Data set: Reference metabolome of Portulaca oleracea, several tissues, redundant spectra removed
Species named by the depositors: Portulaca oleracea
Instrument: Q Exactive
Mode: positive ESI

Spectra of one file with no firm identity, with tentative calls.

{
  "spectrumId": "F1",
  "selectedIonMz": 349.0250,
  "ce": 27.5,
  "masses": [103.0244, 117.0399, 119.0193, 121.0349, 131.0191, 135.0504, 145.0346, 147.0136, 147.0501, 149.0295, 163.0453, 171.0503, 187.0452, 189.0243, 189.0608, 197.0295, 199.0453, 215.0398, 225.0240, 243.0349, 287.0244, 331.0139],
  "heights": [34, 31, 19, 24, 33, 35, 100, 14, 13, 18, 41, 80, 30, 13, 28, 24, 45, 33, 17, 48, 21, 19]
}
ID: Precursor loses H2O to 331.0139. Formula: undetermined. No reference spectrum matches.

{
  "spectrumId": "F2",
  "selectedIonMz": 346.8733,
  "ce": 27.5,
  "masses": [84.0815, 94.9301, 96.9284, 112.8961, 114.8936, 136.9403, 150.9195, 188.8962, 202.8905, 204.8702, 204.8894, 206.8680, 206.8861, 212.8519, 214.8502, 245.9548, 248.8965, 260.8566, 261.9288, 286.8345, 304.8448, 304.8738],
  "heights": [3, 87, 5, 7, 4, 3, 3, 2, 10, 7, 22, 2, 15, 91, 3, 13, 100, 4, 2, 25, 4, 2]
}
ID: Likely inorganic or metal-containing ion.

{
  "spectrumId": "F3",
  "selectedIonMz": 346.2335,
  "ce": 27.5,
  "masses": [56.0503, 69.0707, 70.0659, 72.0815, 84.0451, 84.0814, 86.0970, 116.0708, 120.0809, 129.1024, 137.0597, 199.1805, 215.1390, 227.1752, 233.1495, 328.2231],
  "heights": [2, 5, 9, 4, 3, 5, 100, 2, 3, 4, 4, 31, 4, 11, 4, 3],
  "annotation": ["", "C5H9+", "C4H8N+", "C4H10N+", "", "C5H10N+", "C5H12N+", "", "", "", "C8H9O2+", "C11H23N2O+", "C10H19N2O3+", "C12H23N2O2+", "C10H21N2O4+", ""]
}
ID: Tentatively Leu-Leu-Thr, CC(C)CC(N)C(=O)NC(CC(C)C)C(=O)NC(C(=O)O)C(C)O or a related isomer (C16H31N3O5, [M+H]+). Likely class: Polypeptides.

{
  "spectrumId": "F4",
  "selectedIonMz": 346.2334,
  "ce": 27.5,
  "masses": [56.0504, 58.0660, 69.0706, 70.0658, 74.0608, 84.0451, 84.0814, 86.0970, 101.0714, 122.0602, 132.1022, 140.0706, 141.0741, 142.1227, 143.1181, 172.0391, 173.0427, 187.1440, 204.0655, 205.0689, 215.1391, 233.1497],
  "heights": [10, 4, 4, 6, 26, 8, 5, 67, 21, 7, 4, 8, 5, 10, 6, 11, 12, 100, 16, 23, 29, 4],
  "annotation": ["C3H6N+", "C3H8N+", "C5H9+", "C4H8N+", "C3H8NO+", "C4H6NO+", "C5H10N+", "C5H12N+", "C4H9N2O+", "C7H8NO+", "C6H14NO2+", "C7H10NO2+", "", "C8H16NO+", "C7H15N2O+", "C10H6NO2+", "C5H7N3O4+•", "C9H19N2O2+", "", "", "C10H19N2O3+", "C10H21N2O4+"]
}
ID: Tentatively Thr-Leu-Ile, CCC(C)C(NC(=O)C(CC(C)C)NC(=O)C(N)C(C)O)C(=O)O or a related isomer (C16H31N3O5, [M+H]+). Likely class: Polypeptides.
Ranked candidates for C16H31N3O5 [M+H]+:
  Thr-Ile-Ile, CCC(C)C(NC(=O)C(NC(=O)C(N)C(C)O)C(C)CC)C(=O)O: 0.13
  Thr-Ile-Leu, CCC(C)C(NC(=O)C(N)C(C)O)C(=O)NC(CC(C)C)C(=O)O: 0.07
  Thr-Leu-Ile, CCC(C)C(NC(=O)C(CC(C)C)NC(=O)C(N)C(C)O)C(=O)O: 0.05
  other: 0.75

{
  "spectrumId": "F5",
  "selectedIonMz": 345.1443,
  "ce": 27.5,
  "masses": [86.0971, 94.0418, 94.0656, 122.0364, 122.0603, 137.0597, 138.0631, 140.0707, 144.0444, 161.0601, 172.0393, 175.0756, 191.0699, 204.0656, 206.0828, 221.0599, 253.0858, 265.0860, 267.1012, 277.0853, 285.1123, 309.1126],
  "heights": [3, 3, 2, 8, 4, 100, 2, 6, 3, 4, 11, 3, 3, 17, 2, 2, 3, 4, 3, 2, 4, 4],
  "annotation": ["", "", "", "", "C7H8NO+", "C8H9O2+", "", "C7H10NO2+", "", "", "C10H6NO2+", "", "", "C11H10NO3+", "", "", "", "", "", "", "", ""]
}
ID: Best ion formula, uncertain: C18H21N2O5+.

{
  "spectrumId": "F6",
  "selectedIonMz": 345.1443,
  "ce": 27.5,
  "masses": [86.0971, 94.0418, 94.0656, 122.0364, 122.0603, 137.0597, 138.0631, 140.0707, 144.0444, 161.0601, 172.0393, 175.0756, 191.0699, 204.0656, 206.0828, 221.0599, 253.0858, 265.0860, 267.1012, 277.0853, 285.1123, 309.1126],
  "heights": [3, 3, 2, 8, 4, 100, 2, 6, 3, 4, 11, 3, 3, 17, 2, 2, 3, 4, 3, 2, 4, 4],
  "annotation": ["", "", "", "", "C7H8NO+", "C8H9O2+", "", "C7H10NO2+", "", "", "C10H6NO2+", "", "", "C11H10NO3+", "", "", "", "", "", "", "", ""]
}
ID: Best ion formula, uncertain: C18H21N2O5+.

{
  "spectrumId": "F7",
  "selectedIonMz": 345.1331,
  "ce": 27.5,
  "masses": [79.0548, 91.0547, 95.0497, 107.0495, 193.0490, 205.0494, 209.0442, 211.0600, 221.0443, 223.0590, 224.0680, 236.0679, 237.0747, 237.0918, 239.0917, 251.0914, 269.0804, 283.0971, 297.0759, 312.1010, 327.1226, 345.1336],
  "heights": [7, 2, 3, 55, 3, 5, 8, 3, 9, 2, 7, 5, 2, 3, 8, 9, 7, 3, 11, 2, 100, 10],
  "annotation": ["C6H7+", "", "", "C7H7O+", "", "C11H9O4+", "C10H9O5+", "", "C11H9O5+", "", "", "", "", "", "C12H15O5+", "C13H15O5+ (loss of C6H6O)", "C16H13O4+ (loss of C3H8O2)", "", "C17H13O5+ (loss of C2H8O)", "", "C19H19O5+ (loss of H2O)", "precursor"]
}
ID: Tentatively COc1cc2c(c(OC)c1OC)C(=O)C(Cc1ccccc1O)CO2 or a related isomer (C19H20O6, [M+H]+). Likely class: Homoisoflavonoids.
Ranked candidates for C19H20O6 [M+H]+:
  COc1cc2c(c(OC)c1OC)C(=O)C(Cc1ccccc1O)CO2: 0.33
  other: 0.67

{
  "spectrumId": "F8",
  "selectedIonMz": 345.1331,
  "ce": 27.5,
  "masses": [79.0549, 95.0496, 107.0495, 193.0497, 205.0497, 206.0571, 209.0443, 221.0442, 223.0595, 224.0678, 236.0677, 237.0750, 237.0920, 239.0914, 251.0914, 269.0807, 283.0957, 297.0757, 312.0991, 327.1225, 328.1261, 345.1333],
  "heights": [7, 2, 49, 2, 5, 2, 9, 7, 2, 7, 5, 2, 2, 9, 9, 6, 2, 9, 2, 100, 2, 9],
  "annotation": ["C6H7+", "", "C7H7O+", "", "C11H9O4+", "", "C10H9O5+", "C11H9O5+", "", "", "", "", "", "C12H15O5+", "C13H15O5+ (loss of C6H6O)", "C16H13O4+ (loss of C3H8O2)", "", "C17H13O5+ (loss of C2H8O)", "", "C19H19O5+ (loss of H2O)", "", "precursor"]
}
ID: Tentatively COc1cc2c(c(OC)c1OC)C(=O)C(Cc1ccccc1O)CO2 or a related isomer (C19H20O6, [M+H]+). Likely class: Homoisoflavonoids.
Ranked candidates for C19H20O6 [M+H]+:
  COc1cc2c(c(OC)c1OC)C(=O)C(Cc1ccccc1O)CO2: 0.33
  other: 0.67

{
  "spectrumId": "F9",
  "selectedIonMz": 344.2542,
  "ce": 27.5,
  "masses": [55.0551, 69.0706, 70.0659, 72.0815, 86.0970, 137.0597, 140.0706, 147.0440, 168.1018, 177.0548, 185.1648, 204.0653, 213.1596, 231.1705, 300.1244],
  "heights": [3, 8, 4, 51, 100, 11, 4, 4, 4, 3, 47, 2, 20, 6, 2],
  "annotation": ["", "C5H9+", "", "C4H10N+", "C5H12N+", "C8H9O2+", "", "", "", "", "C10H21N2O+", "", "C11H21N2O2+", "C11H23N2O3+", ""]
}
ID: Tentatively Val-Leu-Ile, CCC(C)C(NC(=O)C(CC(C)C)NC(=O)C(N)C(C)C)C(=O)O or a related isomer (C17H33N3O4, [M+H]+). Likely class: Polypeptides.
Ranked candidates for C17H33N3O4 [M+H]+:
  Val-Ile-Ile, CCC(C)C(NC(=O)C(NC(=O)C(N)C(C)C)C(C)CC)C(=O)O: 0.06
  Val-Ile-Leu, CCC(C)C(NC(=O)C(N)C(C)C)C(=O)NC(CC(C)C)C(=O)O: 0.04
  Val-Leu-Ile, CCC(C)C(NC(=O)C(CC(C)C)NC(=O)C(N)C(C)C)C(=O)O: 0.03
  other: 0.87

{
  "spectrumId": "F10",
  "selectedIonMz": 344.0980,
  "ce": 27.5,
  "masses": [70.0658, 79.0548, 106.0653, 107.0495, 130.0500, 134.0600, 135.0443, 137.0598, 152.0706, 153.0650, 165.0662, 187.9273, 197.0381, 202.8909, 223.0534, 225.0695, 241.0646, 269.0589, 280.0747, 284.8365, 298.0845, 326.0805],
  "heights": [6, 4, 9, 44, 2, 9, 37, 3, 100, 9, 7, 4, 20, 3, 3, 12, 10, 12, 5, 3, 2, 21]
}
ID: Low-mass fragments fit 152.0706 C8H10NO2+, 107.0495 C7H7O+, 106.0653 C7H8N+. Formula: undetermined. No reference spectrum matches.

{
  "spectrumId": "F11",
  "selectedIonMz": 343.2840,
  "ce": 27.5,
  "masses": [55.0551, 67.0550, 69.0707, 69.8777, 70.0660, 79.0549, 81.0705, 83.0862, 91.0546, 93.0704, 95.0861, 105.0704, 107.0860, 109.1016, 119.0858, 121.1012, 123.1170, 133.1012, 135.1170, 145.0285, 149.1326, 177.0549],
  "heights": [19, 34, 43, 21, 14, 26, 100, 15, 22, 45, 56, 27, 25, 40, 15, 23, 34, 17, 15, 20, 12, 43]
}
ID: Low-mass fragments fit 135.1170 C10H15+, 133.1012 C10H13+, 123.1170 C9H15+, 121.1012 C9H13+, 119.0858 C9H11+, 109.1016 C8H13+, 107.0860 C8H11+, 105.0704 C8H9+, 95.0861 C7H11+, 93.0704 C7H9+, 91.0546 C7H7+. Possible markers: 91.0546 (benzyl or tropylium). Formula: undetermined. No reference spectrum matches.

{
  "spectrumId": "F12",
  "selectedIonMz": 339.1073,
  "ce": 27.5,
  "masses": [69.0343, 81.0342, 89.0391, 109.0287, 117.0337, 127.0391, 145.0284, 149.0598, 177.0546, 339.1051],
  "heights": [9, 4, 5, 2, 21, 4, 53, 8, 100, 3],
  "annotation": ["C4H5O+", "", "C7H5+", "", "C8H5O+", "C6H7O3+", "C9H5O2+", "C9H9O2+", "C10H9O3+", "precursor"]
}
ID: Tentatively HY-N2723, COc1cc(C=CC(=O)OCC2OC(O)C(O)C(O)C2O)ccc1O or a related isomer (C16H20O9, [M+H-H2O]+). Likely class: Cinnamic acids and derivatives.
Ranked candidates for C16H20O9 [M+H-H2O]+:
  HY-N2723, COc1cc(C=CC(=O)OCC2OC(O)C(O)C(O)C2O)ccc1O: 0.19
  Feruloyl Hexoside, COc1cc(C=CC(=O)OC2OC(CO)C(O)C(O)C2O)ccc1O: 0.14
  other: 0.67

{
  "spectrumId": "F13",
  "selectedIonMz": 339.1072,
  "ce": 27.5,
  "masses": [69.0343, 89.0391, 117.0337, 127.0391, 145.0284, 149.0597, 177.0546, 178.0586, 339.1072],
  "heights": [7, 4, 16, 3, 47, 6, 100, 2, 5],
  "annotation": ["C4H5O+", "C7H5+", "C8H5O+", "", "C9H5O2+", "C9H9O2+", "C10H9O3+", "", "precursor"]
}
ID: Tentatively HY-N2723, COc1cc(C=CC(=O)OCC2OC(O)C(O)C(O)C2O)ccc1O or a related isomer (C16H20O9, [M+H-H2O]+). Likely class: Cinnamic acids and derivatives.
Ranked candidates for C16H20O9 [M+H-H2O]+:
  HY-N2723, COc1cc(C=CC(=O)OCC2OC(O)C(O)C(O)C2O)ccc1O: 0.19
  Feruloyl Hexoside, COc1cc(C=CC(=O)OC2OC(CO)C(O)C(O)C2O)ccc1O: 0.14
  other: 0.67

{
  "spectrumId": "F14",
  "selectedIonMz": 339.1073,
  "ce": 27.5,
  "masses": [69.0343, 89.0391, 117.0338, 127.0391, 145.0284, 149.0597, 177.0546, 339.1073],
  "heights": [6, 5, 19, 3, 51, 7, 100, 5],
  "annotation": ["C4H5O+", "C7H5+", "C8H5O+", "", "C9H5O2+", "C9H9O2+", "C10H9O3+", "precursor"]
}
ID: Tentatively HY-N2723, COc1cc(C=CC(=O)OCC2OC(O)C(O)C(O)C2O)ccc1O or a related isomer (C16H20O9, [M+H-H2O]+). Likely class: Cinnamic acids and derivatives.
Ranked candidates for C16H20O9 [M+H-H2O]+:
  HY-N2723, COc1cc(C=CC(=O)OCC2OC(O)C(O)C(O)C2O)ccc1O: 0.19
  Feruloyl Hexoside, COc1cc(C=CC(=O)OC2OC(CO)C(O)C(O)C2O)ccc1O: 0.14
  other: 0.67

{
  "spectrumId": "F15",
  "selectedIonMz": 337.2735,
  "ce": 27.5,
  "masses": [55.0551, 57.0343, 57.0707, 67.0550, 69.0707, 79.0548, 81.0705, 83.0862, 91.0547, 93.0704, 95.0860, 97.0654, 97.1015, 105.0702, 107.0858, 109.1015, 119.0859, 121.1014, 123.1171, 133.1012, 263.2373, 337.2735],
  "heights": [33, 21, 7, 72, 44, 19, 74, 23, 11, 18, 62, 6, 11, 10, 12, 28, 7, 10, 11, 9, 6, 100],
  "annotation": ["C4H7+", "C3H5O+", "C4H9+", "C5H7+", "C5H9+", "C6H7+", "C6H9+", "C6H11+", "C7H7+", "C7H9+", "C7H11+", "C6H9O+", "C7H13+", "C8H9+", "C8H11+", "C8H13+", "C9H11+", "C9H13+", "C9H15+", "C10H13+", "C18H31O+ (loss of C3H6O2)", "precursor"]
}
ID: Probably MG 18:2, C21H38O4, as [M+H-H2O]+.

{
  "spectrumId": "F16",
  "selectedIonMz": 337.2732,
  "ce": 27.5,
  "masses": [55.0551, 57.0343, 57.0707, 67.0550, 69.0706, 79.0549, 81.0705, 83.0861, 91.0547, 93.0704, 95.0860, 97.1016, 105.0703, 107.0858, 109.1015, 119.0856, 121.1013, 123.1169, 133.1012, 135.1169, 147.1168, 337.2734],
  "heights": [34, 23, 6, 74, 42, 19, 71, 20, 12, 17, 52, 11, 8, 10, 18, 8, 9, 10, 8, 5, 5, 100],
  "annotation": ["C4H7+", "C3H5O+", "C4H9+", "C5H7+", "C5H9+", "C6H7+", "C6H9+", "C6H11+", "C7H7+", "C7H9+", "C7H11+", "C7H13+", "C8H9+", "C8H11+", "C8H13+", "C9H11+", "C9H13+", "C9H15+", "C10H13+", "C10H15+", "C11H15+", "precursor"]
}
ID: Probably MG 18:2, C21H38O4, as [M+H-H2O]+.

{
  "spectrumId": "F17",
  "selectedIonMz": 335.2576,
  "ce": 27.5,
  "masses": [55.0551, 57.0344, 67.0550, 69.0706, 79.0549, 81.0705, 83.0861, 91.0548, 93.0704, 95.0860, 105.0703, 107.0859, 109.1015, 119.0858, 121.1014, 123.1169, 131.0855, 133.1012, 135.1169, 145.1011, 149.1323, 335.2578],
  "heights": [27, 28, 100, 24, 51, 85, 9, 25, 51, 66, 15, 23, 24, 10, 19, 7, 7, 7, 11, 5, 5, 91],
  "annotation": ["C4H7+", "C3H5O+", "C5H7+", "C5H9+", "C6H7+", "C6H9+", "C6H11+", "C7H7+", "C7H9+", "C7H11+", "C8H9+", "C8H11+", "C8H13+", "C9H11+", "C9H13+", "C9H15+", "C10H11+", "C10H13+", "C10H15+", "C11H13+", "C11H17+", "precursor"]
}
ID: Tentatively the lipid MG 18:3 (C21H36O4, [M+H-H2O]+).

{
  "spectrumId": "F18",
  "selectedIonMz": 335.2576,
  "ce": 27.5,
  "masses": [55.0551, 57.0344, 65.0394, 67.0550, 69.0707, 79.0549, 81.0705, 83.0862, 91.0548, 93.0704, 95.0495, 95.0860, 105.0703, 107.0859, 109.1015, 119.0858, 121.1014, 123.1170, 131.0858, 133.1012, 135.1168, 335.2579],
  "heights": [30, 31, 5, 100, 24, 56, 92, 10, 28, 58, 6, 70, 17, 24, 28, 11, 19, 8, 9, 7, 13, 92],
  "annotation": ["C4H7+", "C3H5O+", "C5H5+", "C5H7+", "C5H9+", "C6H7+", "C6H9+", "C6H11+", "C7H7+", "C7H9+", "C6H7O+", "C7H11+", "C8H9+", "C8H11+", "C8H13+", "C9H11+", "C9H13+", "C9H15+", "C10H11+", "C10H13+", "C10H15+", "precursor"]
}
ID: Tentatively the lipid MG 18:3 (C21H36O4, [M+H-H2O]+).

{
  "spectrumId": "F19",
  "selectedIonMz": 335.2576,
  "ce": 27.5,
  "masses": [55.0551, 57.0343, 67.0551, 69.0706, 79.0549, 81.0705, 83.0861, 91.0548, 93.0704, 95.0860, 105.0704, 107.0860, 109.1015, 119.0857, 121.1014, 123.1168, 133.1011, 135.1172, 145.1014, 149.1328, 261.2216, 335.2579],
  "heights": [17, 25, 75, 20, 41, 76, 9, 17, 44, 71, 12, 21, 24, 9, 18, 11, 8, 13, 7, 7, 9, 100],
  "annotation": ["C4H7+", "C3H5O+", "C5H7+", "C5H9+", "C6H7+", "C6H9+", "C6H11+", "C7H7+", "C7H9+", "C7H11+", "C8H9+", "C8H11+", "C8H13+", "C9H11+", "C9H13+", "C9H15+", "C10H13+", "C10H15+", "C11H13+", "C11H17+", "C18H29O+ (loss of C3H6O2)", "precursor"]
}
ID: Tentatively the lipid MG 18:3 (C21H36O4, [M+H-H2O]+).

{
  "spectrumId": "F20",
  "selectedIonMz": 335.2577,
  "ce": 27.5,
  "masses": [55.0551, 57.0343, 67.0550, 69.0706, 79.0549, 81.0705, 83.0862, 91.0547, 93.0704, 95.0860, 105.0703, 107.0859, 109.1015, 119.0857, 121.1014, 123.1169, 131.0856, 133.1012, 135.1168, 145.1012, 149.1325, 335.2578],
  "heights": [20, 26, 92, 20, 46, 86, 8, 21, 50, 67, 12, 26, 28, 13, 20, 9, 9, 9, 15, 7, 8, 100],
  "annotation": ["C4H7+", "C3H5O+", "C5H7+", "C5H9+", "C6H7+", "C6H9+", "C6H11+", "C7H7+", "C7H9+", "C7H11+", "C8H9+", "C8H11+", "C8H13+", "C9H11+", "C9H13+", "C9H15+", "C10H11+", "C10H13+", "C10H15+", "C11H13+", "C11H17+", "precursor"]
}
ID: Tentatively the lipid MG 18:3 (C21H36O4, [M+H-H2O]+).

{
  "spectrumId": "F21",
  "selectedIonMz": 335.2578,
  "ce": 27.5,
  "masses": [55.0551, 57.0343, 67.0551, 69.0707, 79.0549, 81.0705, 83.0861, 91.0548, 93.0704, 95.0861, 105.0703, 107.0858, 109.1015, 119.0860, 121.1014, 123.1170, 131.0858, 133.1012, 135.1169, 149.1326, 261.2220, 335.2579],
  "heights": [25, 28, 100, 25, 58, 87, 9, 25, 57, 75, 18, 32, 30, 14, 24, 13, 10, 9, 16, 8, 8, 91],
  "annotation": ["C4H7+", "C3H5O+", "C5H7+", "C5H9+", "C6H7+", "C6H9+", "C6H11+", "C7H7+", "C7H9+", "C7H11+", "C8H9+", "C8H11+", "C8H13+", "C9H11+", "C9H13+", "C9H15+", "C10H11+", "C10H13+", "C10H15+", "C11H17+", "C18H29O+ (loss of C3H6O2)", "precursor"]
}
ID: Tentatively the lipid MG 18:3 (C21H36O4, [M+H-H2O]+).

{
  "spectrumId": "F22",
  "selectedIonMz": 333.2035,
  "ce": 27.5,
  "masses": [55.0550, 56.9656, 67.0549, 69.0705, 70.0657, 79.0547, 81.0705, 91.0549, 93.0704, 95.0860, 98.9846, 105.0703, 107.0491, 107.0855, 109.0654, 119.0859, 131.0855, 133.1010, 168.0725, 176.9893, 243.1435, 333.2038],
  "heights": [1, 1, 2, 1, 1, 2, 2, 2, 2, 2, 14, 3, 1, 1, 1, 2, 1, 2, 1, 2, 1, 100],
  "annotation": ["C4H7+", "", "C5H7+", "C5H9+", "", "C6H7+", "C6H9+", "C7H7+", "C7H9+", "C7H11+", "", "C8H9+", "C7H7O+", "C8H11+", "C7H9O+", "C9H11+", "C10H11+", "C10H13+", "", "", "", "precursor"]
}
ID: C18H30NaO4+; most likely C18H30O4 as [M+Na]+. No structure assigned.
